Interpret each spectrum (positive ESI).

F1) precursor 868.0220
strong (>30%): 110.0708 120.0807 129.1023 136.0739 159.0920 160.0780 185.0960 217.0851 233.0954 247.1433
Low-mass fragments fit 159.0920 C10H11N2+, 110.0708 C5H8N3+. Possible markers: 159.0920 (tryptophan immonium), 110.0708 (histidine immonium). Observed at 471 s.

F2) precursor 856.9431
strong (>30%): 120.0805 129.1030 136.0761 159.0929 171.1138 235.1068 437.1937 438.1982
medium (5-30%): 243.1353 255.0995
Low-mass fragments fit 136.0761 C8H10NO+. Possible markers: 136.0761 (tyrosine immonium). Observed at 474 s.

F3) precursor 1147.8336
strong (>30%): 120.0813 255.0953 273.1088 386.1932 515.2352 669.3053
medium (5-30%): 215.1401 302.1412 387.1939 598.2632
Unassigned. Observed at 479 s.

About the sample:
Source: Homo sapiens
Mass spectrometer: maXis
Run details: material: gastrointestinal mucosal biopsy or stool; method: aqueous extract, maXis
Data set: Human dataset
